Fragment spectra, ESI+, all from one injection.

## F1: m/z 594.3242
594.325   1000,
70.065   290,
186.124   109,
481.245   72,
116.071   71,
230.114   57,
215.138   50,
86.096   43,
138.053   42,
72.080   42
Tentative composition C30H45N5NaO6+. This ion alone may not settle the call. Retention time: 580 s.
Peak assignments: 594.325 C30H45N5NaO6+ (precursor); 186.124 C8H16N3O2+; 138.053 C5H9NNaO2+; 116.071 C5H10NO2+; 86.096 C5H12N+; 72.080 C4H10N+; 70.065 C4H8N+

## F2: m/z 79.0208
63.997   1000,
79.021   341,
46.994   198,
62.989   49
[M+H]+ of C2H6OS, probably Dimethyl sulfoxide, C[S+](C)[O-]. Retention time: 581 s.
Ranked candidates for C2H6OS [M+H]+: 0.78 Dimethyl sulfoxide, C[S+](C)[O-]; 0.22 none of these

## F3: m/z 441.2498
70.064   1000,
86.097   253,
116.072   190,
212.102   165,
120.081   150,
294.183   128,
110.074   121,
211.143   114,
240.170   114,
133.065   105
Tentative composition C24H33N4O4+. A better scan would help confirm this. Retention time: 581 s.
Peak assignments: 133.065 C9H9O+; 120.081 C8H10N+; 116.072 C5H10NO2+; 86.097 C5H12N+; 70.064 C4H8N+

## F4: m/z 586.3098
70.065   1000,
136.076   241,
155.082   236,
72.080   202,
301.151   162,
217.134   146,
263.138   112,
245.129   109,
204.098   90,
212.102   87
Fragments with one fitting formula: 136.076 C8H10NO+, 70.065 C4H8N+. No formula scored well. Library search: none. Retention time: 583 s.

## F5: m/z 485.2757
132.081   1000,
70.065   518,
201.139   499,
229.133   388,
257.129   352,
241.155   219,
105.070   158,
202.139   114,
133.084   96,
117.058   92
Likely formula C26H36N4O5 ([M+H]+, ion C26H37N4O5+). Retention time: 583 s.
Peak assignments: 257.129 C15H17N2O2+; 241.155 C12H21N2O3+; 229.133 C14H17N2O+; 201.139 C13H17N2+; 132.081 C9H10N+; 105.070 C8H9+; 70.065 C4H8N+

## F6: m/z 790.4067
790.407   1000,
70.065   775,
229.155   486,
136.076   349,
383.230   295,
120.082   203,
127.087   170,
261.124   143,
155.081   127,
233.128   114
Fragments with one fitting formula: 155.081 C7H11N2O2+, 136.076 C8H10NO+, 127.087 C6H11N2O+, 70.065 C4H8N+. No formula scored well. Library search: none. Retention time: 584 s.

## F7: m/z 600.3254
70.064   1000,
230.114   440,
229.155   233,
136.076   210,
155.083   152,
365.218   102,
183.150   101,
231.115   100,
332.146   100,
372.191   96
Fragments with one fitting formula: 136.076 C8H10NO+, 70.064 C4H8N+. No formula scored well. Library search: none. Retention time: 585 s.

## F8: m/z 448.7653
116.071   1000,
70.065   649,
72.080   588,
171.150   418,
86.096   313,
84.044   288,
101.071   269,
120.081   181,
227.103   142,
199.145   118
Fragments with one fitting formula: 171.150 C9H19N2O+, 120.081 C8H10N+, 116.071 C5H10NO2+, 101.071 C4H9N2O+, 86.096 C5H12N+, 84.044 C4H6NO+, 72.080 C4H10N+, 70.065 C4H8N+. No formula scored well. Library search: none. Retention time: 586 s.

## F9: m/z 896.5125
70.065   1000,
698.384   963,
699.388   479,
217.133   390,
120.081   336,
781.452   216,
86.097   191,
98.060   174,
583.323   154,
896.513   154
Fragments with one fitting formula: 120.081 C8H10N+, 98.060 C5H8NO+, 86.097 C5H12N+, 70.065 C4H8N+. No formula scored well. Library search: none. Retention time: 586 s.

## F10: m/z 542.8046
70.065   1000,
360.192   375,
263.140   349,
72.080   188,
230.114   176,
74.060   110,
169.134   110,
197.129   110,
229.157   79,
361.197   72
Fragments with one fitting formula: 169.134 C9H17N2O+, 74.060 C3H8NO+, 72.080 C4H10N+, 70.065 C4H8N+. No formula scored well. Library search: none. Retention time: 587 s.

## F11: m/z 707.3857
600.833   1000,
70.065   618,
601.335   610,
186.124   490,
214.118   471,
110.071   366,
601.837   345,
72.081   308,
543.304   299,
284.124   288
Fragments with one fitting formula: 110.071 C5H8N3+, 72.081 C4H10N+, 70.065 C4H8N+. No formula scored well. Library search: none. Retention time: 588 s.

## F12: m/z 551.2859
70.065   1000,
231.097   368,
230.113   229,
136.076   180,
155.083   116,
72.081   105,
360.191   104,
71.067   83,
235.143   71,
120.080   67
Fragments with one fitting formula: 136.076 C8H10NO+, 120.080 C8H10N+, 72.081 C4H10N+, 70.065 C4H8N+. No formula scored well. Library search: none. Retention time: 588 s.

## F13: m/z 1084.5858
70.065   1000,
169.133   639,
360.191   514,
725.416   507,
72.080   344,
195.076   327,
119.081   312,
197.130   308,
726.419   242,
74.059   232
Fragments with one fitting formula: 119.081 C4H11N2O2+, 70.065 C4H8N+. No formula scored well. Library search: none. Retention time: 589 s.

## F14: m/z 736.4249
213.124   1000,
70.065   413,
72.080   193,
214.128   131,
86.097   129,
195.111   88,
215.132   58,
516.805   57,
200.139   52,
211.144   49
Fragments with one fitting formula: 86.097 C5H12N+, 70.065 C4H8N+. No formula scored well. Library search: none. Retention time: 589 s.

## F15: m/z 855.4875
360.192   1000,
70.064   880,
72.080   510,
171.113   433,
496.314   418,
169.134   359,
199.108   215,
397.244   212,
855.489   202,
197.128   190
Fragments with one fitting formula: 171.113 C8H15N2O2+, 169.134 C9H17N2O+, 72.080 C4H10N+, 70.064 C4H8N+. No formula scored well. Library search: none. Retention time: 590 s.

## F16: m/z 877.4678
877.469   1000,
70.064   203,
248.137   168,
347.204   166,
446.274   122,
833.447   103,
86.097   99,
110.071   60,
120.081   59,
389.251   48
Fragments with one fitting formula: 120.081 C8H10N+, 110.071 C5H8N3+, 86.097 C5H12N+. No formula scored well. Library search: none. Retention time: 590 s.

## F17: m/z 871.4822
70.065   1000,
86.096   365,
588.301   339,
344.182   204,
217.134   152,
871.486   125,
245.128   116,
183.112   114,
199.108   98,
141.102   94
Fragments with one fitting formula: 141.102 C7H13N2O+, 86.096 C5H12N+, 70.065 C4H8N+. No formula scored well. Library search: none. Retention time: 590 s.

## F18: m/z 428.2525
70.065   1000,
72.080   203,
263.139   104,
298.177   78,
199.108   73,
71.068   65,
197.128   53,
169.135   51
Fragments with one fitting formula: 72.080 C4H10N+, 70.065 C4H8N+. No formula scored well. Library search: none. Retention time: 590 s.

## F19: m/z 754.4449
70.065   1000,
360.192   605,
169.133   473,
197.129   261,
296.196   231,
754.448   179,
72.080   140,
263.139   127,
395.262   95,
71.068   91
Fragments with one fitting formula: 169.133 C9H17N2O+, 70.065 C4H8N+. No formula scored well. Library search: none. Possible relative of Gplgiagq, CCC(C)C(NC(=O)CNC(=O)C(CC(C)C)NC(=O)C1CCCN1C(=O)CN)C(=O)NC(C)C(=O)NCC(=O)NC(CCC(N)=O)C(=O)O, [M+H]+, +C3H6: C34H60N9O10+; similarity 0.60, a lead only. Retention time: 591 s.

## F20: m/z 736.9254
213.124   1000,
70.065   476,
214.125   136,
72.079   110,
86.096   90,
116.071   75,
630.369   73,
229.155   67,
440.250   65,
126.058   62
Fragments with one fitting formula: 116.071 C5H10NO2+, 86.096 C5H12N+, 70.065 C4H8N+. No formula scored well. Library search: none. Retention time: 592 s.

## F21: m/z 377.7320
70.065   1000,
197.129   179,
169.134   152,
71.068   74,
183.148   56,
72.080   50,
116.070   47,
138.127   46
Fragments with one fitting formula: 169.134 C9H17N2O+, 70.065 C4H8N+. No formula scored well. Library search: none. Retention time: 592 s.

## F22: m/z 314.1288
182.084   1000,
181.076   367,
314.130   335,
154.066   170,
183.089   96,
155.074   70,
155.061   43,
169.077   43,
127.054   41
Tentatively 3-(9H-pyrido[3,4-b]indol-1-ylmethyl)-1,3-dihydroindol-2-one, O=C1Nc2ccccc2C1Cc1nccc2c1[nH]c1ccccc12 (C20H15N3O, [M+H]+). Retention time: 593 s.
Peak assignments: 182.084 C12H10N2+•; 181.076 C12H9N2+; 169.077 C11H9N2+; 155.061 C10H7N2+; 154.066 C11H8N+; 127.054 C10H7+
Ranked candidates for C20H15N3O [M+H]+: 0.65 3-(9H-pyrido[3,4-b]indol-1-ylmethyl)-1,3-dihydroindol-2-one, O=C1Nc2ccccc2C1Cc1nccc2c1[nH]c1ccccc12; 0.35 none of these

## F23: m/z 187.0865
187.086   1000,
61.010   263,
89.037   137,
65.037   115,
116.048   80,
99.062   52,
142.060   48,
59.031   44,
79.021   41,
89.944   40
Tentative composition C11H11N2O+. Retention time: 593 s.

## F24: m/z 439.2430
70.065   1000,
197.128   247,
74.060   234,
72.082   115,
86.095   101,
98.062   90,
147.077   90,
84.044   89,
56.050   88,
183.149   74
Fragments with one fitting formula: 147.077 C5H11N2O3+, 84.044 C4H6NO+, 74.060 C3H8NO+, 70.065 C4H8N+, 56.050 C3H6N+. Candidate ion formulas, none certain: C22H35N2O7+, score 0.10. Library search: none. Retention time: 593 s.

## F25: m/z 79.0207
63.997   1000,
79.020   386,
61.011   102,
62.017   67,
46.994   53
[M+H]+ of C2H6OS, probably Dimethyl sulfoxide, C[S+](C)[O-]. Retention time: 593 s.
Peak assignments: 79.020 C2H7OS+ (precursor); 61.011 C2H5S+ (H2O lost)
Ranked candidates for C2H6OS [M+H]+: 0.78 Dimethyl sulfoxide, C[S+](C)[O-]; 0.22 none of these

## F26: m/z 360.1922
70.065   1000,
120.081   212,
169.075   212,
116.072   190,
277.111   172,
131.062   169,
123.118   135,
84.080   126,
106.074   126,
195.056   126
Tentative composition C19H26N3O4+. Retention time: 594 s.
Peak assignments: 195.056 C12H7N2O+; 123.118 C9H15+; 120.081 C8H10N+; 84.080 C5H10N+; 70.065 C4H8N+
Ranked candidates for C19H25N3O4 [M+H]+: 0.21 Phe-Pro-Pro, NC(Cc1ccccc1)C(=O)N1CCCC1C(=O)N1CCCC1C(=O)O; 0.09 Pro-Phe-Pro, O=C(NC(Cc1ccccc1)C(=O)N1CCCC1C(=O)O)C1CCCN1; 0.08 Pro-Pro-Phe, O=C(O)C(Cc1ccccc1)NC(=O)C1CCCN1C(=O)C1CCCN1; 0.06 O=C(CO)C1CCCN1C(=O)C1CCCN1C(=O)NCc1ccccc1; 0.56 none of these

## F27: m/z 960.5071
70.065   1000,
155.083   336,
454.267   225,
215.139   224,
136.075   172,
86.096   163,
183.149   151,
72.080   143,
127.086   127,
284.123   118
Fragments with one fitting formula: 86.096 C5H12N+, 70.065 C4H8N+. No formula scored well. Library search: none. Retention time: 594 s.

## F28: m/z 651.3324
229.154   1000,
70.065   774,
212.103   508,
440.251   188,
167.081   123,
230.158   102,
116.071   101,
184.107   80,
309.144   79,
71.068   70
Fragments with one fitting formula: 70.065 C4H8N+. No formula scored well. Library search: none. Retention time: 594 s.

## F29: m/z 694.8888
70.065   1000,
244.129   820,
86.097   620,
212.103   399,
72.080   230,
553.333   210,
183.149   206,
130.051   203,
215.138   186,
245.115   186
Fragments with one fitting formula: 130.051 C5H8NO3+, 86.097 C5H12N+, 70.065 C4H8N+. No formula scored well. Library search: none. Retention time: 594 s.

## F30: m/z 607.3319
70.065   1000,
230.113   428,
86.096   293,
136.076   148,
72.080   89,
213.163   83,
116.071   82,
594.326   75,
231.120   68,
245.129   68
Fragments with one fitting formula: 136.076 C8H10NO+, 116.071 C5H10NO2+, 70.065 C4H8N+. No formula scored well. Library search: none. Retention time: 595 s.

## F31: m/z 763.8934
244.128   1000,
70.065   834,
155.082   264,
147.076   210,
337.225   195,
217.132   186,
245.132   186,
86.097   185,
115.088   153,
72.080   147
Fragments with one fitting formula: 155.082 C7H11N2O2+, 147.076 C5H11N2O3+, 86.097 C5H12N+, 70.065 C4H8N+. No formula scored well. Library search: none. Retention time: 596 s.

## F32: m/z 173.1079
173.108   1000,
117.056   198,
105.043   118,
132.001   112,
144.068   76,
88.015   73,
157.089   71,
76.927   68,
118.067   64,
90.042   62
Tentative composition C11H13N2+. A better scan would help confirm this. Retention time: 596 s.

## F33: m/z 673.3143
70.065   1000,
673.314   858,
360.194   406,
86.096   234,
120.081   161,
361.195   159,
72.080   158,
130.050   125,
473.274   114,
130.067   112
Fragments with one fitting formula: 130.050 C5H8NO3+, 120.081 C8H10N+, 86.096 C5H12N+, 72.080 C4H10N+, 70.065 C4H8N+. No formula scored well. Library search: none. Retention time: 597 s.

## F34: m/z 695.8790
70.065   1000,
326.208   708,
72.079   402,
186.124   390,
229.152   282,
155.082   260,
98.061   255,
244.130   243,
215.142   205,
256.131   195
Fragments with one fitting formula: 155.082 C7H11N2O2+, 70.065 C4H8N+. No formula scored well. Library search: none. Retention time: 599 s.

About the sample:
Organism: Pseudomonas aeruginosa
Acquired on: timsTOF Pro
Sample: material: bacterial cell pellet; extract: methanol; time: grown to OD600 about 2; method: reversed-phase C18 LC-MS, ESI positive, timsTOF Pro; strain: isolate ZG8038581181; medium: LB medium
Study: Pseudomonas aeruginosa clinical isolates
